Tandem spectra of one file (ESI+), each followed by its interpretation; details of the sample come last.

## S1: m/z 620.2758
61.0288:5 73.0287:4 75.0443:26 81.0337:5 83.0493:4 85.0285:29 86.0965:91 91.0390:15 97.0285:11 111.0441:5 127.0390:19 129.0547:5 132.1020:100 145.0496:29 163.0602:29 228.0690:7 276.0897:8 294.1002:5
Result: Best ion formula, uncertain: C24H46NO17+. This ion alone may not settle the call. Confidence 0.84. It comes off at 0.3 min.

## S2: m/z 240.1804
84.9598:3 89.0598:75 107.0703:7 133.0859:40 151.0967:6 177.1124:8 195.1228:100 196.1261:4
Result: Fragments: 195.1228 C8H19O5+, 177.1124 C8H17O4+, 89.0598 C4H9O2+. Likely 3,6,9,12-Tetraoxatetradecan-1-ol, CCOCCOCCOCCOCCO (C10H22O5, [M+NH4]+). Class: Organooxygen compounds. Confidence 0.73. It comes off at 0.5 min.
Possible structures for C10H22O5 [M+NH4]+ (probability): 3,6,9,12-Tetraoxatetradecan-1-ol, CCOCCOCCOCCOCCO: 0.73; not listed: 0.27

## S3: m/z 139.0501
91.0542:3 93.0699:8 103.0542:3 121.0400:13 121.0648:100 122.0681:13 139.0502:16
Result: Composition C6H7N2O2+; not identified further. Some main peaks are unassigned, so the spectrum may be mixed. It comes off at 0.4 min.

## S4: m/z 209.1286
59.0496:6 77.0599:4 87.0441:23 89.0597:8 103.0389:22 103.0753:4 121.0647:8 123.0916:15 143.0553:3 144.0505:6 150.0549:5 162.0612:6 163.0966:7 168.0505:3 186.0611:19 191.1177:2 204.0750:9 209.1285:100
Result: Assigned ions: 123.0916 C7H11N2+, 87.0441 C4H7O2+. Best ion formula, uncertain: C11H17N2O2+. Confidence 0.53. It comes off at 0.4 min.

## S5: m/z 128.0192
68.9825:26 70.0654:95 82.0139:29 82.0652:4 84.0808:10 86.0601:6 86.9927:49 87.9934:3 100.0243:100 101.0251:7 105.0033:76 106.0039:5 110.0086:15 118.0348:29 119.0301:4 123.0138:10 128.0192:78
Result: Probably not a sample metabolite as such: magnesium adduct ion, MgC3H6NO3+. Confidence 0.73. It comes off at 0.3 min.

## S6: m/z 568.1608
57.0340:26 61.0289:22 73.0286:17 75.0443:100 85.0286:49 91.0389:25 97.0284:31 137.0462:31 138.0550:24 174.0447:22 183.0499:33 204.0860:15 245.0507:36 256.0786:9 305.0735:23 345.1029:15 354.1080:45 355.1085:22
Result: Low-mass fragments fit 97.0284 C5H5O2+, 85.0286 C4H5O2+, 75.0443 C3H7O2+. It comes off at 0.3 min.

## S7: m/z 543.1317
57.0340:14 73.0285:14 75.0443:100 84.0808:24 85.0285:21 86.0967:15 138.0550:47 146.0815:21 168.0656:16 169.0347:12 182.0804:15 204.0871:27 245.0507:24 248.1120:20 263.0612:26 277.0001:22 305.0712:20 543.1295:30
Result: Formula candidates: C17H28N4O14P+ (100% of fragment height). Low-mass fragments fit 138.0550 C7H8NO2+, 84.0808 C5H10N+, 75.0443 C3H7O2+. It comes off at 0.3 min.

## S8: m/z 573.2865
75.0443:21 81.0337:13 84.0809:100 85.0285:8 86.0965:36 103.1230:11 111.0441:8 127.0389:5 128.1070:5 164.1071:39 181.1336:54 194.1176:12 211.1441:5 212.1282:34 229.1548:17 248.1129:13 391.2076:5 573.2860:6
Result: Best ion formula, uncertain: C23H45N2O14+. Confidence 0.54. It comes off at 0.3 min.

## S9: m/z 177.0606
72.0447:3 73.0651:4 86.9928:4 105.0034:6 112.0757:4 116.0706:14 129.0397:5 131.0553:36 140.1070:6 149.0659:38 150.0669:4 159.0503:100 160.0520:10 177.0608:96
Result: Mass differences fit H2O to 159.0503, CO to 149.0659, CH2O2 to 131.0553. It comes off at 0.4 min.

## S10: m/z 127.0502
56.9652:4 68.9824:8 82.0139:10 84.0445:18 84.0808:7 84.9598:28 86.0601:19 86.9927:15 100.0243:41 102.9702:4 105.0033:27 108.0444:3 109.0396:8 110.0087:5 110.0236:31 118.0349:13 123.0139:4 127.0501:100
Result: Likely Thymine, Cc1cnc(O)nc1O (C5H6N2O2, [M+H]+). It comes off at 0.4 min.

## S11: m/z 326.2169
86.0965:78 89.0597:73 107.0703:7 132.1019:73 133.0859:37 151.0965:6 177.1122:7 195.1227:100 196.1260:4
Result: Best ion formula, uncertain: C14H32NO7+. This ion alone may not settle the call. Confidence 0.80. It comes off at 0.4 min.

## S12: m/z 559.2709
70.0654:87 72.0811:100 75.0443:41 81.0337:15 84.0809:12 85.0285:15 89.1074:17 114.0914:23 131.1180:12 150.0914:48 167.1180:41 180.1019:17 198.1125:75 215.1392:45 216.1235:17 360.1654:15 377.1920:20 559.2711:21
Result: Formula candidates: C22H43N2O14+ (96% of fragment height); C23H39N6O10+ (100% of fragment height). The first would be C22H42N2O14 as [M+H]+. Low-mass fragments fit 150.0914 C9H12NO+, 72.0811 C4H10N+, 70.0654 C4H8N+. It comes off at 0.4 min.

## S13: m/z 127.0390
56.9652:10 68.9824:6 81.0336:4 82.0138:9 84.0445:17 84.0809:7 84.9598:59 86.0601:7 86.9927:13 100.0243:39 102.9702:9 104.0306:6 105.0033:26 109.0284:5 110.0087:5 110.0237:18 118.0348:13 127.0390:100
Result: Low-mass fragments fit 109.0284 C6H5O2+, 81.0336 C5H5O+. It comes off at 0.4 min.

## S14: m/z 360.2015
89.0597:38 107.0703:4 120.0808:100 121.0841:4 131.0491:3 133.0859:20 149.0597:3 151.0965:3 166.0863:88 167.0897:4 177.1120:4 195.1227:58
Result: Formula candidates: C17H30NO7+ (90% of fragment height). Low-mass fragments fit 120.0808 C8H10N+, 89.0597 C4H9O2+. It comes off at 0.5 min.

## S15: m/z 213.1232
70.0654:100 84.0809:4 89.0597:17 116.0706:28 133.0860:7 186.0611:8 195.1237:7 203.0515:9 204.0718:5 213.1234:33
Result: [M+H]+ of C10H16N2O3; a weak lead is Pro-Pro, O=C(O)C1CCCN1C(=O)C1CCCN1 or something close to it. Class: Carboxylic acids and derivatives. Confidence 0.51. It comes off at 0.4 min.
Possible structures for C10H16N2O3 [M+H]+ (probability): Pro-Pro, O=C(O)C1CCCN1C(=O)C1CCCN1: 0.51; not listed: 0.49

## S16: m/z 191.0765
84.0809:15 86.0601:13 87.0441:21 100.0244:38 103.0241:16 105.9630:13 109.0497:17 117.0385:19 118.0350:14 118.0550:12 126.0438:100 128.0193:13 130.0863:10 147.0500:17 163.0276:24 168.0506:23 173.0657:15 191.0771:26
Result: Mass differences fit H2O to 173.0657. It comes off at 0.4 min.

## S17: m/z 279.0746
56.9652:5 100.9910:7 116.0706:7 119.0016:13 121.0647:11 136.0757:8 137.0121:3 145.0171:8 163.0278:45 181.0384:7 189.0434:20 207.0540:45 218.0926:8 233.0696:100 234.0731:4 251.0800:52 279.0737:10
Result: Likely metal adduct ion. Confidence 0.60. It comes off at 0.5 min.

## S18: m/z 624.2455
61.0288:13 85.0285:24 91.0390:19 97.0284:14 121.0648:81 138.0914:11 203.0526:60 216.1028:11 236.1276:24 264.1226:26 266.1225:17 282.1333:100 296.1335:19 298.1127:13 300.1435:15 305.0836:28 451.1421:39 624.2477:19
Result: Ion C24H43NNaO16+, likely [M+Na]+ of C24H43NO16; structure open. This ion alone may not settle the call. Confidence 0.72. It comes off at 0.4 min.

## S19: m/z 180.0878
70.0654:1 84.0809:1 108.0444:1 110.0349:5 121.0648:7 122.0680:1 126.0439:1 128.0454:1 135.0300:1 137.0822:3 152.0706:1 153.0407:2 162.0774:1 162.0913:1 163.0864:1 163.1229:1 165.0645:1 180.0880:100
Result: Composition C7H10N5O+; not identified further. This ion alone may not settle the call. It comes off at 0.4 min.

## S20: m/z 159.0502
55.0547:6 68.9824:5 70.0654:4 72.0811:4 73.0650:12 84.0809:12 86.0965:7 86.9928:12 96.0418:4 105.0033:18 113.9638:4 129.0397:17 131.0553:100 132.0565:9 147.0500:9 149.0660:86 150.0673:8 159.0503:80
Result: Mass differences fit CO to 131.0553, CH2O to 129.0397. It comes off at 0.4 min.

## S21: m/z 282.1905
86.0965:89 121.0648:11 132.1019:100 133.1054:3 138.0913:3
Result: Ion C12H28NO6+, likely [M+H]+ of C12H27NO6; structure open. Confidence 0.84. It comes off at 0.4 min.
Possible structures for C12H27NO6 [M+H]+ (probability): OCCOCCOCCOCCN(CCO)CCO: 0.19; OCCOCCNCCOCCOCCOCCO: 0.07; not listed: 0.74

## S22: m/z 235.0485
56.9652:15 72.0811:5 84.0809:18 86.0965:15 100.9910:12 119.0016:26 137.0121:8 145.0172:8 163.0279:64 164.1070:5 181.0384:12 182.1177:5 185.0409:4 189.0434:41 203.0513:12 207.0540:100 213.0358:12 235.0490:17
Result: Likely metal adduct ion. Confidence 0.90. It comes off at 0.4 min.

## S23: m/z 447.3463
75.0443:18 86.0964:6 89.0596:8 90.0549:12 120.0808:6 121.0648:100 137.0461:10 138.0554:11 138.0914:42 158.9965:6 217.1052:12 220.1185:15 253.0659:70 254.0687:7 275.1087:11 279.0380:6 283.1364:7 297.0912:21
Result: Fragment formulas: 121.0648 C8H9O+, 75.0443 C3H7O2+. Best ion formula, uncertain: C28H47O4+. Some main peaks are unassigned, so the spectrum may be mixed. It comes off at 0.4 min.

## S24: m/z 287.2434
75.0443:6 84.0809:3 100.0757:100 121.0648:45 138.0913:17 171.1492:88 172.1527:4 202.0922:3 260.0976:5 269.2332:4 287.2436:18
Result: [M+H]+ of C14H30N4O2; best candidate, uncertain: N1,N12-Diacetylspermine, CC(=O)NCCCNCCCCNCCCNC(C)=O. Confidence 0.64. It comes off at 0.5 min.
Possible structures for C14H30N4O2 [M+H]+ (probability): N1,N12-Diacetylspermine, CC(=O)NCCCNCCCCNCCCNC(C)=O: 0.64; not listed: 0.36

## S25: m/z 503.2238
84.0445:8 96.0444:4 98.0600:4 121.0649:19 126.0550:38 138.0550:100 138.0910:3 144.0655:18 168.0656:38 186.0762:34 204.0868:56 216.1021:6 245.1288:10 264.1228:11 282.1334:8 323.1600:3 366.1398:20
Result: Formula candidates: C22H35N2O11+ (96% of fragment height). Low-mass fragments fit 168.0656 C8H10NO3+, 138.0550 C7H8NO2+, 126.0550 C6H8NO2+. It comes off at 0.5 min.

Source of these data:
Organism: Homo sapiens
Instrument: Q Exactive
Study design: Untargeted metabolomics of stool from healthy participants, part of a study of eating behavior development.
Extract: ethanol-water (9:1)
Clinical group: healthy
Method: C18 RP-UHPLC, Q Exactive, positive mode
Material: stool
Study: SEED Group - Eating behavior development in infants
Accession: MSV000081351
